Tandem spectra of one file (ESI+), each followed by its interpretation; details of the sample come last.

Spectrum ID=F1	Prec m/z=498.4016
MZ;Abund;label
87.0455;19;C4H7O2+
89.0607;42;C4H9O2+
107.0479;23;C7H7O+
133.0639;20;C9H9O+
133.0849;36;C6H13O3+
287.2515;17;
327.1989;15;C14H31O8+
413.1926;61;
481.3716;93;C25H53O8+ (loss of NH3)
498.3980;100;C25H56NO8+ (precursor)
Call: Tentative composition C25H56NO8+. The call may need more than this one scan. Estimated probability 0.64. Observed at 802 s.
Possible structures for C25H52O8 [M+NH4]+ (probability): CCCCCCCCCCCOCCOCCOCCOCCOCCOCCOCCO 0.32; something else 0.68

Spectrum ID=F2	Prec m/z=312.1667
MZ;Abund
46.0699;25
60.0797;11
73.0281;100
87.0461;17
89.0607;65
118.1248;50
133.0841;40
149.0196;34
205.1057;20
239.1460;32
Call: Fragments with one fitting formula: 89.0607 C4H9O2+, 73.0281 C3H5O2+, 60.0797 C3H10N+. Possible markers: 89.0607 (polyethylene glycol unit). Observed at 803 s.

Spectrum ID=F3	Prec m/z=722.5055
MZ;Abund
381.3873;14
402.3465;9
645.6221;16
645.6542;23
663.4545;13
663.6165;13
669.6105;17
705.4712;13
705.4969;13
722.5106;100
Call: No annotation. Observed at 804 s.

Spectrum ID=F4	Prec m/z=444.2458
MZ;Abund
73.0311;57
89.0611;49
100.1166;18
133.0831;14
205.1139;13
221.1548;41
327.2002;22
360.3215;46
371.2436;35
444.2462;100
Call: Fragments with one fitting formula: 89.0611 C4H9O2+. Possible markers: 89.0611 (polyethylene glycol unit). Observed at 804 s.

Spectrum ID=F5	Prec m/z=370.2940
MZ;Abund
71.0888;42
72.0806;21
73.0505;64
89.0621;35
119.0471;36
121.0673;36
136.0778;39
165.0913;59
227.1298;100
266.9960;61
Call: Fragments with one fitting formula: 72.0806 C4H10N+. Observed at 805 s.

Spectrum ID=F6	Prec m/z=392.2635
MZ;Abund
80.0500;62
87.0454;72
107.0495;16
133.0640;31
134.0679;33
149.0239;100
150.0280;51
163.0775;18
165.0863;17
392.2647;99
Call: Fragments with one fitting formula: 87.0454 C4H7O2+, 80.0500 C5H6N+. Observed at 805 s.

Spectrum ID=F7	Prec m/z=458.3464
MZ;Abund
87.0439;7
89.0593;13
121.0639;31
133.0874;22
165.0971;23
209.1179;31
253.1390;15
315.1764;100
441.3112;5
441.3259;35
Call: Fragments with one fitting formula: 89.0593 C4H9O2+, 87.0439 C4H7O2+. Observed at 805 s.

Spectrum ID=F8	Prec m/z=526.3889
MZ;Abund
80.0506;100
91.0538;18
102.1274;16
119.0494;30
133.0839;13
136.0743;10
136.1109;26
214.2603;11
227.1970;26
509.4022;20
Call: Fragments with one fitting formula: 102.1274 C6H16N+, 80.0506 C5H6N+. Observed at 807 s.

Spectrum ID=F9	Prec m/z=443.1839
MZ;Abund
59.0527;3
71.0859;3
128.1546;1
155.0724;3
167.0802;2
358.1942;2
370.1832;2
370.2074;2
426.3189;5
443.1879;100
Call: Tentative composition C23H32KO6+. This ion alone may not settle the call. Observed at 809 s.

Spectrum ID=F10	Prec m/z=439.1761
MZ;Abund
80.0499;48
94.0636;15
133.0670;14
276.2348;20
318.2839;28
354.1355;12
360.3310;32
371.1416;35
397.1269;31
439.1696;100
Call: Losses from the precursor: C3H6 to 397.1269. Fragments with one fitting formula: 80.0499 C5H6N+. Observed at 837 s.

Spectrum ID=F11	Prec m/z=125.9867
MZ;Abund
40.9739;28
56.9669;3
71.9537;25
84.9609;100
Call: Likely inorganic or metal-containing ion. This scan alone may not settle the call. Estimated probability 0.73. Observed at 848 s.

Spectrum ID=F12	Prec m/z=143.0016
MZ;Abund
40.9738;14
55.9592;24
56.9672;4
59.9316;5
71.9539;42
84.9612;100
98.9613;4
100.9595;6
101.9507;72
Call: Likely inorganic or metal-containing ion. Estimated probability 0.80. Observed at 848 s.

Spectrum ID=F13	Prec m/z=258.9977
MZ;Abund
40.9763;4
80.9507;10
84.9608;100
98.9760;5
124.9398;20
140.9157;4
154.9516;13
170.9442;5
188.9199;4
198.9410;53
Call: Likely inorganic or metal-containing ion. Estimated probability 0.80. Observed at 848 s.

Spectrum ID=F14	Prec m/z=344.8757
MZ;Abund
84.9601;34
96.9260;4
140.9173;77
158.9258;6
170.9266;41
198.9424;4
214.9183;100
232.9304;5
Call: Likely inorganic or metal-containing ion. Estimated probability 0.80. Observed at 848 s.

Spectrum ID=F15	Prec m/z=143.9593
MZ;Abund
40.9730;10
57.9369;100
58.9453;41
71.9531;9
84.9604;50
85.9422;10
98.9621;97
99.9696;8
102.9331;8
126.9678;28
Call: Likely inorganic or metal-containing ion. Estimated probability 0.80. Observed at 850 s.

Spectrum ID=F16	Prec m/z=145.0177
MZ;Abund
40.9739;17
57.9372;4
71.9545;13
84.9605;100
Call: Likely inorganic or metal-containing ion. Estimated probability 0.80. Observed at 850 s.

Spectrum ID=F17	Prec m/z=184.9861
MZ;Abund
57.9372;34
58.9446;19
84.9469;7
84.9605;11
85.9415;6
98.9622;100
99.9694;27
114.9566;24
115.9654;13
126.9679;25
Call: Likely inorganic or metal-containing ion. Estimated probability 0.80. Observed at 850 s.

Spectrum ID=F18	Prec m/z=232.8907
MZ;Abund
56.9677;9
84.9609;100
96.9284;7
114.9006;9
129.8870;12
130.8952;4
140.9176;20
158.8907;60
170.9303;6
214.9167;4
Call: Likely inorganic or metal-containing ion. Estimated probability 0.80. Observed at 850 s.

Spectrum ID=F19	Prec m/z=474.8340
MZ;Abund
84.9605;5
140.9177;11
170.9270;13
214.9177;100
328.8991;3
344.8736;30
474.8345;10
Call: Likely inorganic or metal-containing ion. Estimated probability 0.80. Observed at 850 s.

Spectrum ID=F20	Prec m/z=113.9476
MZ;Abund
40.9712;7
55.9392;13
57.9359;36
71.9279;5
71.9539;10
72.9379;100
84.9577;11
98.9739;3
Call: Likely inorganic or metal-containing ion. Estimated probability 0.80. Observed at 850 s.

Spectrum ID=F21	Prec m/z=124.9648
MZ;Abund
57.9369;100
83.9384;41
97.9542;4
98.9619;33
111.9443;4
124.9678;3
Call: Likely inorganic or metal-containing ion. Estimated probability 0.80. Observed at 850 s.

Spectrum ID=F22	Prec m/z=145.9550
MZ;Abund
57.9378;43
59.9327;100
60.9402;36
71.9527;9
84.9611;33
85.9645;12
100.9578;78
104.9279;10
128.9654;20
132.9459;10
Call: Likely inorganic or metal-containing ion. Estimated probability 0.80. Observed at 850 s.

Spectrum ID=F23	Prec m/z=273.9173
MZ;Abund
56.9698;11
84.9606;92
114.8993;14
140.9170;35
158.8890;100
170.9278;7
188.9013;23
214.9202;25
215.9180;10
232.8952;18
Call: Likely inorganic or metal-containing ion. Estimated probability 0.80. Observed at 850 s.

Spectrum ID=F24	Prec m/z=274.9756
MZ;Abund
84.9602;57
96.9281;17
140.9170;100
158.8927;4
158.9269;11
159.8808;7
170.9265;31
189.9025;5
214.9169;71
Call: Likely inorganic or metal-containing ion. Estimated probability 0.80. Observed at 850 s.

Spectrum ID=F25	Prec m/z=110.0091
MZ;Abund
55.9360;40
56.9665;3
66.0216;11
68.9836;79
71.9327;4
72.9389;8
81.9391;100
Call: Likely inorganic or metal-containing ion. Estimated probability 0.80. Observed at 851 s.

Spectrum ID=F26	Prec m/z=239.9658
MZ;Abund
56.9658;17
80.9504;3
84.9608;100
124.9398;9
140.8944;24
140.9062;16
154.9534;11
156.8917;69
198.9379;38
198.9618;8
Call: Likely inorganic or metal-containing ion. Estimated probability 0.80. Observed at 851 s.

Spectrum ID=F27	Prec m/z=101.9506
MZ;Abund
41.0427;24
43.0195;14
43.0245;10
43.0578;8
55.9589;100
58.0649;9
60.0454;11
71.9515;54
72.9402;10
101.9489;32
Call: Unassigned. Observed at 851 s.

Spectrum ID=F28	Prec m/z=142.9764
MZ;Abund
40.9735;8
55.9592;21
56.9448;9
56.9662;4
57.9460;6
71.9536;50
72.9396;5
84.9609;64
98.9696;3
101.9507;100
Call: Likely inorganic or metal-containing ion. Estimated probability 0.80. Observed at 852 s.

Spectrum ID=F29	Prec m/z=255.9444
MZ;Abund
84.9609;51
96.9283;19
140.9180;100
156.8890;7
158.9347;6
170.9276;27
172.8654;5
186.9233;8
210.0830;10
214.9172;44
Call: Likely inorganic or metal-containing ion. Estimated probability 0.80. Observed at 852 s.

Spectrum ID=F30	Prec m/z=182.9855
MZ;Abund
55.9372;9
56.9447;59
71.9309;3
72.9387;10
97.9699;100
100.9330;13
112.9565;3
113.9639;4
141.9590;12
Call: Likely iron adduct ion: FeC5H7N2O2+. Estimated probability 0.81. Observed at 852 s.

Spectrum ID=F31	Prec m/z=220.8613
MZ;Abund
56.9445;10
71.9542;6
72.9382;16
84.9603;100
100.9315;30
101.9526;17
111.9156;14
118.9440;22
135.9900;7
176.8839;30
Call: Likely inorganic or metal-containing ion. Estimated probability 0.80. Observed at 852 s.

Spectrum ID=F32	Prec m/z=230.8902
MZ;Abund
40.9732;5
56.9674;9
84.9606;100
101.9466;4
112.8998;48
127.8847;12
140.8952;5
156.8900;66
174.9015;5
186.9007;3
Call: Likely inorganic or metal-containing ion. Estimated probability 0.80. Observed at 852 s.

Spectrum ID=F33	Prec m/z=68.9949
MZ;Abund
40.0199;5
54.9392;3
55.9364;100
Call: Likely inorganic or metal-containing ion. Estimated probability 0.80. Observed at 853 s.

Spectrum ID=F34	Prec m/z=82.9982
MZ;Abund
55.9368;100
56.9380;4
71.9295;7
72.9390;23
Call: Likely inorganic or metal-containing ion. Estimated probability 0.80. Observed at 853 s.

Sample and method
Source given for the study: unidentified soil organisms
Mass spectrometer: TripleTOF 5600
Run details: material: soil; method: positive mode, TripleTOF 5600
Project: Nitrogen deposition soil samples
